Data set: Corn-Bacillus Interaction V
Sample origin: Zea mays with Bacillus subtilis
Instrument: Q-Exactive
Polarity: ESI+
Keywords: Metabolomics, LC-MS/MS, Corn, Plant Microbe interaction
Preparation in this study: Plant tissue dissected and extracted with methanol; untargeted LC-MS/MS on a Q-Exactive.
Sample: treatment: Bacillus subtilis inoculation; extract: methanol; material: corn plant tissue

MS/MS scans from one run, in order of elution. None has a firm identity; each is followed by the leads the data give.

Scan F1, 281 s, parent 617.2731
• 283.0186 → 1.000 <C6H13NaO9P+>,
• 161.0598 → 0.806 <C10H9O2+>,
• 193.0859 → 0.279 <C11H13O3+>,
• 215.0679 → 0.206,
• 335.2586 → 0.183 <C21H35O3+>,
• 133.0649 → 0.180 <C9H9O+>,
• 191.0702 → 0.155 <C11H11O3+>,
• 617.2758 → 0.108 <C27H47NaO12P+ precursor>,
• 105.0702 → 0.106 <C8H9+>,
• 147.0445 → 0.100 <C9H7O2+>,
• 81.0702 → 0.085 <C6H9+>,
• 162.0654 → 0.076,
• 95.0865 → 0.074 <C7H11+>,
• 453.1596 → 0.064,
• 184.0523 → 0.060,
• 265.0124 → 0.056,
• 185.0598 → 0.052 <C12H9O2+>,
• 336.2660 → 0.051
Assignment: Tentatively the lipid LPI 18:3 (C27H47O12P, [M+Na]+). This scan alone may not settle the call.

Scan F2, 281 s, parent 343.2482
• 293.2106 → 1.000 <C18H29O3+ loss of CH6O2>,
• 125.0962 → 0.339 <C8H13O+>,
• 189.1122 → 0.305 <C9H17O4+>,
• 99.0805 → 0.294 <C6H11O+>,
• 97.1012 → 0.272 <C7H13+>,
• 294.2140 → 0.254,
• 151.1118 → 0.232 <C10H15O+>,
• 275.2003 → 0.225 <C18H27O2+ loss of CH8O3>,
• 195.1380 → 0.181 <C12H19O2+>,
• 223.1331 → 0.150,
• 95.0492 → 0.149 <C6H7O+>,
• 83.0856 → 0.142 <C6H11+>,
• 153.0911 → 0.128 <C9H13O2+>,
• 107.0856 → 0.115 <C8H11+>,
• 95.0856 → 0.114 <C7H11+>,
• 155.1068 → 0.111 <C9H15O2+>,
• 81.0701 → 0.111 <C6H9+>,
• 109.1012 → 0.106 <C8H13+>
Assignment: Tentatively the lipid FA 18:2;O3 methyl ester (C19H34O5, [M+H]+).

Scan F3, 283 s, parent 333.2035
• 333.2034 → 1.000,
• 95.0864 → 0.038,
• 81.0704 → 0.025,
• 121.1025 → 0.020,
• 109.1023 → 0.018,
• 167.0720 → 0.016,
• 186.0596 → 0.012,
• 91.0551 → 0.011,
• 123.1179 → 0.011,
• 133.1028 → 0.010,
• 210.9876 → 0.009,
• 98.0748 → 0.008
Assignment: Best ion formula, uncertain: C18H30NaO4+.

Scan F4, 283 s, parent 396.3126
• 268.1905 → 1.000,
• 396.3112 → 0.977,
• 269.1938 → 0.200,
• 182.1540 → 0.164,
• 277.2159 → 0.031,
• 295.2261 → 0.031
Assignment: Ranked ion formulas (unconfirmed): C23H42NO4+ (score 0.41, explains 79%). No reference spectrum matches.

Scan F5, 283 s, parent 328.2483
• 98.9842 → 1.000,
• 81.0701 → 0.647 <C6H9+>,
• 207.1241 → 0.375,
• 135.1169 → 0.366 <C10H15+>,
• 109.1013 → 0.341 <C8H13+>,
• 275.2042 → 0.332,
• 95.0857 → 0.324 <C7H11+>,
• 90.9768 → 0.307,
• 133.1030 → 0.303,
• 105.0702 → 0.296 <C8H9+>,
• 93.0702 → 0.281 <C7H9+>,
• 79.0545 → 0.280 <C6H7+>,
• 107.0856 → 0.277 <C8H11+>,
• 119.0856 → 0.267 <C9H11+>,
• 124.0871 → 0.258,
• 91.0543 → 0.251 <C7H7+>,
• 181.1251 → 0.231,
• 147.1183 → 0.211
Assignment: The ion is C18H34NO4+.

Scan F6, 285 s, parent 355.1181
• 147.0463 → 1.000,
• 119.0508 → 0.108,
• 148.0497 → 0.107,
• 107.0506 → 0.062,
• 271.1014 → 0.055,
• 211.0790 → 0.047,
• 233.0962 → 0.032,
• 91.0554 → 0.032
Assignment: The ion is C20H19O6+. This scan alone may not settle the call. Much of the strong signal is not assigned to this ion.

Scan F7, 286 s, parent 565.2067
• 161.0598 → 1.000 <C10H9O2+>,
• 147.0441 → 0.590 <C9H7O2+>,
• 133.0649 → 0.368 <C9H9O+>,
• 191.0703 → 0.321 <C11H11O3+>,
• 193.0861 → 0.270 <C11H13O3+>,
• 105.0700 → 0.234 <C8H9+>,
• 177.0548 → 0.147 <C10H9O3+>,
• 162.0631 → 0.127,
• 148.0499 → 0.079,
• 131.0494 → 0.075 <C9H7O+>,
• 209.0809 → 0.071 <C11H13O4+>,
• 163.0758 → 0.063 <C10H11O2+>,
• 149.0600 → 0.044 <C9H9O2+>,
• 103.0542 → 0.042 <C8H7+>,
• 115.0545 → 0.040 <C9H7+>,
• 447.3470 → 0.040,
• 194.0925 → 0.035,
• 192.0737 → 0.035
Assignment: Best ion formula, uncertain: C31H33O10+.
Chance of each structure: COc1cc(C(O)C(C)Oc2c(OC)cc(C=CCOC(=O)C=Cc3ccc(O)cc3)cc2OC)cc2c1OCO2 as [M+H]+ (in silico), p=8%; COc1cc(C(O)C(COC(=O)C=Cc2ccc(O)cc2)Oc2c(OC)cc(C=CCO)cc2OC)cc(OC)c1O as [M+H-H2O]+ (in silico), p=3%; not listed, p=89%

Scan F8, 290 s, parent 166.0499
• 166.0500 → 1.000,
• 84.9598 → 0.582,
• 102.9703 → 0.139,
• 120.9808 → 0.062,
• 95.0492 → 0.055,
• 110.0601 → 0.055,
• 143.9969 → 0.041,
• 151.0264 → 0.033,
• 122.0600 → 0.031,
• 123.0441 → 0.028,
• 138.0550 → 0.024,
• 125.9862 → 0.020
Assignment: Reads as calcium adduct ion (CaC2H12N3O3+).
